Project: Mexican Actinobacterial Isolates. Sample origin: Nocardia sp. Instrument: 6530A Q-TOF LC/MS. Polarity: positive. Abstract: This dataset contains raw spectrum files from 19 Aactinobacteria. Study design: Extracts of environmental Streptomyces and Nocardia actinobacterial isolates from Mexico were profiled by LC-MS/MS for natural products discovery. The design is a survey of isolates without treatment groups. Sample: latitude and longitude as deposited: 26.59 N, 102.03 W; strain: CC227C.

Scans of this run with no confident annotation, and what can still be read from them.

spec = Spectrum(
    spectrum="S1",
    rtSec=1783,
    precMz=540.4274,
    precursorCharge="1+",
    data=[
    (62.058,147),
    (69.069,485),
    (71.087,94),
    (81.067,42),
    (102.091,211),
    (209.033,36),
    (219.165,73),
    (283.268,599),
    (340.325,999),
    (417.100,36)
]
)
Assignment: Ion formula C31H58NO6+; adduct and structure open. This scan alone may not settle the call. Much of the strong signal is not assigned to this ion.

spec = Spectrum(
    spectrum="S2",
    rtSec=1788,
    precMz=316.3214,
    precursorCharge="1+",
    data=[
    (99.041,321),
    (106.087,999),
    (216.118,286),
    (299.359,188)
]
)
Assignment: Best ion formula, uncertain: C19H42NO2+. Confidence 0.64.
Assigned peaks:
106.087 = C4H12NO2+
Candidates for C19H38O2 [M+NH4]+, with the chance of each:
Methyl stearate, CCCCCCCCCCCCCCCCCC(=O)OC (30%)
FA 19:0, CCCCCCCCCCCCCCCCCCC(=O)O (4%)
other (66%)

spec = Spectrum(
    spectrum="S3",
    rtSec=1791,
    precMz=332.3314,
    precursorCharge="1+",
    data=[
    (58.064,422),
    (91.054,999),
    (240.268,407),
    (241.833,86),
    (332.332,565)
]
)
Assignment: [M]+ of C23H42N; a weak lead is Benzyl-dimethyl-tetradecylammonium, CCCCCCCCCCCCCC[N+](C)(C)Cc1ccccc1 or something close to it. Class: Benzene and substituted derivatives. Confidence 0.70.
Assigned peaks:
58.064 = C3H8N+
91.054 = C7H7+
240.268 = C16H34N+ (loss of C7H8)
332.332 = C23H42N+ (precursor)
Candidates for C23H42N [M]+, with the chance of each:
Benzyl-dimethyl-tetradecylammonium, CCCCCCCCCCCCCC[N+](C)(C)Cc1ccccc1 (70%)
other (30%)

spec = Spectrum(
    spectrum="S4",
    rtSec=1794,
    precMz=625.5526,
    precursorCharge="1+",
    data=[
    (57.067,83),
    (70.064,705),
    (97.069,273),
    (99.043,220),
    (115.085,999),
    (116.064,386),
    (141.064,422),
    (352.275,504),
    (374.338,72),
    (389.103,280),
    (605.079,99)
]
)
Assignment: Best ion formula, uncertain: C37H73N2O5+. Confidence 0.63.
Assigned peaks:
70.064 = C4H8N+
99.043 = C5H7O2+
115.085 = C5H11N2O+
141.064 = C6H9N2O2+
Candidates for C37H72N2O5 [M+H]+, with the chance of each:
5-amino-2-(7-docosanoyloxydecanoylamino)pentanoic acid, CCCCCCCCCCCCCCCCCCCCCC(=O)OC(CCC)CCCCCC(=O)NC(CCCN)C(=O)O (14%)
CCCCCCCCCCCCCCCC(=O)OC(CCCCCCCCCCCCC)CC(=O)NC(CCCN)C(=O)O (5%)
Ornithine-containing lipid, CC(C)CCCCCCCCCCCC(=O)OC(CCCCCCCCCCCC(C)C)CC(=O)NC(CCCN)C(=O)O (4%)
5-amino-2-(9-decanoyloxydocosanoylamino)pentanoic acid, CCCCCCCCCCCCCC(CCCCCCCC(=O)NC(CCCN)C(=O)O)OC(=O)CCCCCCCCC (3%)
other (74%)

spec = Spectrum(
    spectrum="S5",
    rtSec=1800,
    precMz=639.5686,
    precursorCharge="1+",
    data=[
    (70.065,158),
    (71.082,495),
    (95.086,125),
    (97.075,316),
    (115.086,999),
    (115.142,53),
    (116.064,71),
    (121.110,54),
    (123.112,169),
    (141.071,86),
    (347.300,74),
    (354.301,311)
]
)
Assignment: Best ion formula, uncertain: C38H75N2O5+. Class: Carboxylic acids and derivatives. Confidence 0.73.
Assigned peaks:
70.065 = C4H8N+
95.086 = C7H11+
97.075 = C5H9N2+
115.086 = C5H11N2O+
141.071 = C11H9+
354.301 = C21H40NO3+
Candidates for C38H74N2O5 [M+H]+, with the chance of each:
5-amino-2-(9-undecanoyloxydocosanoylamino)pentanoic acid, CCCCCCCCCCCCCC(CCCCCCCC(=O)NC(CCCN)C(=O)O)OC(=O)CCCCCCCCCC (14%)
5-amino-2-(9-decanoyloxytricosanoylamino)pentanoic acid, CCCCCCCCCCCCCCC(CCCCCCCC(=O)NC(CCCN)C(=O)O)OC(=O)CCCCCCCCC (8%)
CCCCCCCCCCCCCCCCC(=O)OC(CCCCCCCC)CCCCCCC(=O)NC(CCCN)C(=O)O (7%)
CCCCCCCCCCCCCC(=O)OC(CCCCCCCCCC)CCCCCCCC(=O)NC(CCCN)C(=O)O (5%)
5-amino-2-(9-dodecanoyloxyhenicosanoylamino)pentanoic acid, CCCCCCCCCCCCC(CCCCCCCC(=O)NC(CCCN)C(=O)O)OC(=O)CCCCCCCCCCC (5%)
other (61%)

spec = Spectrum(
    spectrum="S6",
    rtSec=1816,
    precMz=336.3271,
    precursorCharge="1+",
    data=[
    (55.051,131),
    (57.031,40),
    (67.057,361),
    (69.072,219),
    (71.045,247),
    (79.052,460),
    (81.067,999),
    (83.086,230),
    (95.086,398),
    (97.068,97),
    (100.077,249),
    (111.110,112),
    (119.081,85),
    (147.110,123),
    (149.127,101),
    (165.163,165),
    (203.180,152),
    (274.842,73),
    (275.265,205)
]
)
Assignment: Best ion formula, uncertain: C22H42NO+. This scan alone may not settle the call. Much of the strong signal is not assigned to this ion.

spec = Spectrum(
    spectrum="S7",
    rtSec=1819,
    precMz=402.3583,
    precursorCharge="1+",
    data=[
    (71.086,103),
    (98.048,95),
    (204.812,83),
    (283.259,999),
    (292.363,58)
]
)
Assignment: Ranked ion formulas (unconfirmed): C23H48NO4+ 0.55. If C23H48NO4+: fragments: 283.259 C18H35O2+, 71.086 C5H11+.

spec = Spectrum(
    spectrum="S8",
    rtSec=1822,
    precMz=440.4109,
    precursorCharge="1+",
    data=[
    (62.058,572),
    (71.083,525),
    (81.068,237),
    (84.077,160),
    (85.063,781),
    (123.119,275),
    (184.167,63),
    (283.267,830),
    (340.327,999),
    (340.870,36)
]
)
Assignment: Best ion formula, uncertain: C27H54NO3+. This scan alone may not settle the call. Much of the strong signal is not assigned to this ion.

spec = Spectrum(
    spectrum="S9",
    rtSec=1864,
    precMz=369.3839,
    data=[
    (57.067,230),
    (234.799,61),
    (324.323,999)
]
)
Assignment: Ion C23H49N2O+, likely [M+H]+ of C23H48N2O; structure open. Confidence 0.83.
Assigned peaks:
324.323 = C21H42NO+ (loss of C2H7N)
Candidates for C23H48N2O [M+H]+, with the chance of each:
Stearamidopropyl dimethylamine, CCCCCCCCCCCCCCCCCC(=O)NCCCN(C)C (41%)
N-[3-(dimethylamino)propyl]-16-methylheptadecanamide, CC(C)CCCCCCCCCCCCCCC(=O)NCCCN(C)C (18%)
N-[1-(dimethylamino)propan-2-yl]octadecanamide, CCCCCCCCCCCCCCCCCC(=O)NC(C)CN(C)C (7%)
other (34%)

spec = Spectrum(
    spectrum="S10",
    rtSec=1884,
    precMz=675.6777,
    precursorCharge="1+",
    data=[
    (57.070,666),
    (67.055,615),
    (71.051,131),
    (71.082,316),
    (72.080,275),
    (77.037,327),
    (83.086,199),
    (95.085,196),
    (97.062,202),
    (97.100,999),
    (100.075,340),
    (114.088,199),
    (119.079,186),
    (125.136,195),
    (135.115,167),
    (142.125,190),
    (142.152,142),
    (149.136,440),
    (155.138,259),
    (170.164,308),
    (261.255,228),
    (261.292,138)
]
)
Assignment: Ion formula C44H87N2O2+; adduct and structure open. This scan alone may not settle the call. Confidence 0.93.
Assigned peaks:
57.070 = C4H9+
67.055 = C5H7+
72.080 = C4H10N+
77.037 = C6H5+
83.086 = C6H11+
95.085 = C7H11+
97.100 = C7H13+
100.075 = C5H10NO+
135.115 = C10H15+

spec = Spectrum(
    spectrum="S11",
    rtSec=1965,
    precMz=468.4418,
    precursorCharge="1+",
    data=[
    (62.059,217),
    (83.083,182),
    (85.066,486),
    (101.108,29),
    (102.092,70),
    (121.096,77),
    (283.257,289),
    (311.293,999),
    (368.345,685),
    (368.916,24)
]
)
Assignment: Best ion formula, uncertain: C29H58NO3+. Confidence 0.73.
Assigned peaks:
62.059 = C2H8NO+
85.066 = C5H9O+
102.092 = C5H12NO+
311.293 = C20H39O2+ (loss of C9H19NO)
Candidates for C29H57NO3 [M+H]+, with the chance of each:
CCCCCCCCCCCCCCCCCC(=O)OCCN1C(C)(C)CC(O)CC1(C)C (18%)
other (82%)

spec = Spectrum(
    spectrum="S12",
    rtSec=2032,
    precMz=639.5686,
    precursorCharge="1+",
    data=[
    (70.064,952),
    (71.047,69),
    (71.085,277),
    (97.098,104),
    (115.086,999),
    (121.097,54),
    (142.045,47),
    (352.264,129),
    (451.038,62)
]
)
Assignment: Ion C38H75N2O5+, likely [M+H]+ of C38H74N2O5; structure open. Class: Carboxylic acids and derivatives. Confidence 0.94.
Assigned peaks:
70.064 = C4H8N+
71.085 = C5H11+
115.086 = C5H11N2O+
121.097 = C4H13N2O2+
Candidates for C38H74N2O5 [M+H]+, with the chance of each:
5-amino-2-(9-undecanoyloxydocosanoylamino)pentanoic acid, CCCCCCCCCCCCCC(CCCCCCCC(=O)NC(CCCN)C(=O)O)OC(=O)CCCCCCCCCC (13%)
CCCCCCCCCCCCCCCC(=O)OC(CCCCCCCCCCCCCC)CC(=O)NC(CCCN)C(=O)O (6%)
5-amino-2-(9-decanoyloxytricosanoylamino)pentanoic acid, CCCCCCCCCCCCCCC(CCCCCCCC(=O)NC(CCCN)C(=O)O)OC(=O)CCCCCCCCC (5%)
CCCCCCCCCCCCCC(=O)OC(CCCCCCCCCC)CCCCCCCC(=O)NC(CCCN)C(=O)O (3%)
other (73%)

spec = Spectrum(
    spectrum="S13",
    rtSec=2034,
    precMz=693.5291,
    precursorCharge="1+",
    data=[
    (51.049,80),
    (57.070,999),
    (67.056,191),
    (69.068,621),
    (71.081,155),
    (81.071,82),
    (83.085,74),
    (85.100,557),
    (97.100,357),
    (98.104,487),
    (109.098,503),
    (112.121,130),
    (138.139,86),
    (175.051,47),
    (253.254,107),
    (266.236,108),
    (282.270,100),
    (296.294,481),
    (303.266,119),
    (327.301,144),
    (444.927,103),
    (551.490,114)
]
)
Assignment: Small ions: 97.100 C7H13+, 85.100 C6H13+, 83.085 C6H11+, 81.071 C6H9+, 69.068 C5H9+, 67.056 C5H7+, 57.070 C4H9+.

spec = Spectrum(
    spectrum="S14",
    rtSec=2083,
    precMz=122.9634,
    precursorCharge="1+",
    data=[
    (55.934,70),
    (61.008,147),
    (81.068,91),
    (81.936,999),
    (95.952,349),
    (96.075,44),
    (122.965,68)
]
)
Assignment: Likely inorganic or metal-containing ion. Confidence 0.80.

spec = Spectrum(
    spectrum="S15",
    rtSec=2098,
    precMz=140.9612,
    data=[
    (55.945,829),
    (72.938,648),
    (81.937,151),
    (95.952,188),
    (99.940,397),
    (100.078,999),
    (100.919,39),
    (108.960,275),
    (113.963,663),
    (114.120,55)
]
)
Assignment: Likely inorganic or metal-containing ion. Confidence 0.80.

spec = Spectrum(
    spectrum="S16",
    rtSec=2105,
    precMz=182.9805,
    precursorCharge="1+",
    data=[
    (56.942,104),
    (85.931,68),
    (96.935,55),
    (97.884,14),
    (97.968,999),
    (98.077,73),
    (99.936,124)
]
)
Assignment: Likely inorganic or metal-containing ion. Confidence 0.80.

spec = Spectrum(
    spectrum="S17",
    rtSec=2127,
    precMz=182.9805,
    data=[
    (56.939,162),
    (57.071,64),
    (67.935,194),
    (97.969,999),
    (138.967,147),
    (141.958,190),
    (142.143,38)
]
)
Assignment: Likely inorganic or metal-containing ion. Confidence 0.80.

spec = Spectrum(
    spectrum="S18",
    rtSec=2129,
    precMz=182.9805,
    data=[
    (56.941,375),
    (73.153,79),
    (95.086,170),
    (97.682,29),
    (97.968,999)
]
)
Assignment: Likely inorganic or metal-containing ion. Confidence 0.80.

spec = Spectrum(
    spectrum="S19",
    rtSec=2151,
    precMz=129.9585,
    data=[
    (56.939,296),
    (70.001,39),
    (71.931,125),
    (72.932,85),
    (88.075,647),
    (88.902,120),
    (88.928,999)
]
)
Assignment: Likely inorganic or metal-containing ion. Confidence 0.80.

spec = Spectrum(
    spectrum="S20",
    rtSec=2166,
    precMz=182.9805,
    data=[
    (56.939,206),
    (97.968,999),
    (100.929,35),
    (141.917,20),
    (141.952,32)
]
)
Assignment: Likely inorganic or metal-containing ion. Confidence 0.80.

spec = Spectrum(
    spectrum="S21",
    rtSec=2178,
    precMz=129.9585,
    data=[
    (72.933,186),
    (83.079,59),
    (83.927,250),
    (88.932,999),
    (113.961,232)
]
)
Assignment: Likely inorganic or metal-containing ion. This scan alone may not settle the call. Confidence 0.71.

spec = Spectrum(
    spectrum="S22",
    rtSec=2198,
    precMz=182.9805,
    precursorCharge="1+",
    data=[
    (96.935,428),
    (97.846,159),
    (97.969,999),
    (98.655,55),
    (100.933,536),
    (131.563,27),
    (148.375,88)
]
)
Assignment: Likely inorganic or metal-containing ion. This scan alone may not settle the call. Confidence 0.77.
